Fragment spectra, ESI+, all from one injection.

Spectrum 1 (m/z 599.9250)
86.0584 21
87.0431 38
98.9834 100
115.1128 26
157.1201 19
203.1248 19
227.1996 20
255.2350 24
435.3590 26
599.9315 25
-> Fragments with one fitting formula: 87.0431 C4H7O2+. RT 9.2 min.

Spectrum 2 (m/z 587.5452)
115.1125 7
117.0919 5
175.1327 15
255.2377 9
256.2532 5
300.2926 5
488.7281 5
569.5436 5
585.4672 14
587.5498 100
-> Best ion formula, uncertain: C36H72N2NaO2+. Another ion of the same compound would help confirm this. RT 9.2 min.

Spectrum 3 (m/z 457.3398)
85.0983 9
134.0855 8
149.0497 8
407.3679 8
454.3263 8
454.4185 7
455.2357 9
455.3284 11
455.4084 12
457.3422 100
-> Best ion formula, uncertain: C28H45N2O3+. A better scan would help confirm this. RT 9.2 min.

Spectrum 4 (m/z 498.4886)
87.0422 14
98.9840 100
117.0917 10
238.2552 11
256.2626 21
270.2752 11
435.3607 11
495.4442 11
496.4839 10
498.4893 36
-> Best ion formula, uncertain: C31H64NO3+. Some main peaks are unassigned, so the spectrum may be mixed. RT 9.2 min.

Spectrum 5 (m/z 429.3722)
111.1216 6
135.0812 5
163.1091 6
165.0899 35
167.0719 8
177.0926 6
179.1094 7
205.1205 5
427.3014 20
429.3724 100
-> Composition C29H49O2+; not identified further. RT 9.2 min.

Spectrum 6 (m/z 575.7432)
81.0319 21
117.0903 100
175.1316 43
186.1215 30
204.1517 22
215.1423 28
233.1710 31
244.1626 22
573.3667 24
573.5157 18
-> No confident match or formula. RT 9.2 min.

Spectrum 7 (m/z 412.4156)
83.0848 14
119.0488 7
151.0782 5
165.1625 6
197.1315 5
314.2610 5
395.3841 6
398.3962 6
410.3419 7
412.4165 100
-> Best ion formula, uncertain: C26H54NO2+. RT 9.3 min.

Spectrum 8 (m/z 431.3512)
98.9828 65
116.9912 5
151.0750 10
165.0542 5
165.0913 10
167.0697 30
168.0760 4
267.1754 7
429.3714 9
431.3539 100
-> Best ion formula, uncertain: C28H47O3+. A better scan would help confirm this. RT 9.3 min.

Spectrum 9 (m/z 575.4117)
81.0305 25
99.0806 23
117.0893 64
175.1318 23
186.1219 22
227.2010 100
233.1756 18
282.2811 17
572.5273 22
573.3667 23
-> Fragments with one fitting formula: 99.0806 C6H11O+. RT 9.3 min.

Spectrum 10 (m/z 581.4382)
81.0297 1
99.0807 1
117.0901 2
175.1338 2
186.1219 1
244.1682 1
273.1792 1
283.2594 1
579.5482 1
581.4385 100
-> Best ion formula, uncertain: C32H62NaO7+. A better scan would help confirm this. RT 9.3 min.

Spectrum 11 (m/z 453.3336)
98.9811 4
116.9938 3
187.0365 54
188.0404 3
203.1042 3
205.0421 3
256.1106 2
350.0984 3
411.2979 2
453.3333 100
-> Best ion formula, uncertain: C30H45O3+. A better scan would help confirm this. RT 9.3 min.

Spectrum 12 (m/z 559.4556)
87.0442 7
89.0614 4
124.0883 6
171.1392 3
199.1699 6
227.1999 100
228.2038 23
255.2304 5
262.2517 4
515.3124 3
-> Best ion formula, uncertain: C32H63O7+. A better scan would help confirm this. RT 9.3 min.
Peaks:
- 87.0442: C4H7O2+
- 199.1699: C12H23O2+
- 227.1999: C14H27O2+
- 255.2304: C16H31O2+
Structure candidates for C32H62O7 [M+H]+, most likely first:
- CCCCCCCCCCCC(=O)OCCOCCOCCOCCOC(=O)CCCCCCCCCCC, p=11%
- none of these, p=89%

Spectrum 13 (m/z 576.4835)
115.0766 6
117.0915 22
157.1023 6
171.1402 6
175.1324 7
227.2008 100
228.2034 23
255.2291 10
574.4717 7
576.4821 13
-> Best ion formula, uncertain: C32H66NO7+. A better scan would help confirm this. RT 9.3 min.
Peaks:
- 117.0915: C6H13O2+
- 175.1324: C9H19O3+
- 227.2008: C14H27O2+
- 576.4821: C32H66NO7+ (precursor)

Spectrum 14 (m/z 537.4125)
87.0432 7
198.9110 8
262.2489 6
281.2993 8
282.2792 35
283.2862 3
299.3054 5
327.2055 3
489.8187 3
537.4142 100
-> Fragments with one fitting formula: 87.0432 C4H7O2+. RT 9.4 min.

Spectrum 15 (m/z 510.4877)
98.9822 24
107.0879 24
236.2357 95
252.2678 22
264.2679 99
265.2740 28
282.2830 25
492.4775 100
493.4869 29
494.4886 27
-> Ion C32H64NO3+, likely [M+H]+ of C32H63NO3; structure open. A better scan would help confirm this. RT 9.4 min.
Peaks:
- 236.2357: C16H30N+
- 252.2678: C17H34N+
- 264.2679: C18H34N+
- 492.4775: C32H62NO2+

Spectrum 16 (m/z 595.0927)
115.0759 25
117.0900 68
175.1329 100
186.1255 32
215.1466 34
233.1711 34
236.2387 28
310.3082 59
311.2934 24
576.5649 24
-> Fragments with one fitting formula: 115.0759 C6H11O2+. RT 9.5 min.

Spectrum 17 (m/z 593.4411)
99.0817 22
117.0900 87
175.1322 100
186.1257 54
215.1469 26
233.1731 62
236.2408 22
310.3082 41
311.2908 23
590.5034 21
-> Unassigned. RT 9.5 min.

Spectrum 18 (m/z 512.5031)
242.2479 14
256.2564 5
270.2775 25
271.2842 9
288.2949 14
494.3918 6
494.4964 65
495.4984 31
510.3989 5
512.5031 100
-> Composition C32H66NO3+; not identified further. RT 9.5 min.

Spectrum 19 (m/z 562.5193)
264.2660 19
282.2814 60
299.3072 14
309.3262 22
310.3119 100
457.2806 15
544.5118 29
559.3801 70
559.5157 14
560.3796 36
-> Composition C36H68NO3+; not identified further. A better scan would help confirm this. RT 9.6 min.

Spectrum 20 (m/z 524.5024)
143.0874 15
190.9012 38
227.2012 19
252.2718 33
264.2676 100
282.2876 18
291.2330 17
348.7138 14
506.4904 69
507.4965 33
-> Ion C33H66NO3+, likely [M+H]+ of C33H65NO3; structure open. Some main peaks are unassigned, so the spectrum may be mixed. RT 9.6 min.

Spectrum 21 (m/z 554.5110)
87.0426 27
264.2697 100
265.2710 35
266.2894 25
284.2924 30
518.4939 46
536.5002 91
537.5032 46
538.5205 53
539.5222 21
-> Ion C34H68NO4+, likely [M+H]+ of C34H67NO4; structure open. Class: Sphingolipids. RT 9.6 min.
Peaks:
- 264.2697: C18H34N+
- 284.2924: C18H38NO+
- 518.4939: C34H64NO2+
- 536.5002: C34H66NO3+

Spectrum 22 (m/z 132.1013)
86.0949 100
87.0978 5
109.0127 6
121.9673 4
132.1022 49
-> Best ion formula, uncertain: C6H14NO2+. A better scan would help confirm this. RT 9.6 min.

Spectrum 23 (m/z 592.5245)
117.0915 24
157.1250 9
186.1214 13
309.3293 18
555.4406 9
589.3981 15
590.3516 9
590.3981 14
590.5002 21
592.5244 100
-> Composition C35H71NNaO4+; not identified further. Another ion of the same compound would help confirm this. RT 9.6 min.

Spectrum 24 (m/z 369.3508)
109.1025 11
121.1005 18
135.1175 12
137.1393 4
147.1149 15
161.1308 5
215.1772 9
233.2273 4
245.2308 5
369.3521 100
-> Composition C27H45+; not identified further. A better scan would help confirm this. RT 9.7 min.

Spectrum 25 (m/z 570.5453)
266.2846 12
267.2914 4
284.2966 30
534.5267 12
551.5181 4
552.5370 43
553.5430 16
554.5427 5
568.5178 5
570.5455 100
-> Tentatively the lipid Cer 35:0;O3 (C35H71NO4, [M+H]+). RT 9.7 min.
Peaks:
- 266.2846: C18H36N+
- 534.5267: C35H68NO2+
- 552.5370: C35H70NO3+
- 570.5455: C35H72NO4+ (precursor)

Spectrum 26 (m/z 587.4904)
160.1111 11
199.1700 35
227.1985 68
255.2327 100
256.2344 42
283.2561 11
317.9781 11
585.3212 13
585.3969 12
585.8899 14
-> Best ion formula, uncertain: C34H67O7+. A better scan would help confirm this. RT 9.7 min.

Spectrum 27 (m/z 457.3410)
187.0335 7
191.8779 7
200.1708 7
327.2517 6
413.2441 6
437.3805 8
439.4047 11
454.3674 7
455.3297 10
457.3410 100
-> Best ion formula, uncertain: C28H45N2O3+. A better scan would help confirm this. RT 9.8 min.

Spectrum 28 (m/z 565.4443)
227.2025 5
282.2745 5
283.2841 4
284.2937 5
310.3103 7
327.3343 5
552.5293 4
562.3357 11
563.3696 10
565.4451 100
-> Best ion formula, uncertain: C32H62NaO6+. Another ion of the same compound would help confirm this. RT 9.8 min.

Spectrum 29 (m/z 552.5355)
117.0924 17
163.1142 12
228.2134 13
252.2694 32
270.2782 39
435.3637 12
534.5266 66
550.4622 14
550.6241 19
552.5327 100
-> Tentatively the lipid Cer 35:1;O2 (C35H69NO3, [M+H]+). RT 9.9 min.

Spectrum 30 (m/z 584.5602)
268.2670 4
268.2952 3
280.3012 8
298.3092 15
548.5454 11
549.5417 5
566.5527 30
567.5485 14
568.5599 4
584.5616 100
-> Composition C36H74NO4+; not identified further. A better scan would help confirm this. RT 10.0 min.

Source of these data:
Source: Homo sapiens
MS platform: maXis
Study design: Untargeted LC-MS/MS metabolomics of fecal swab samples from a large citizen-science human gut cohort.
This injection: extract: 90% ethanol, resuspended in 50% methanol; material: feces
Project: AmericanGut3K dataset
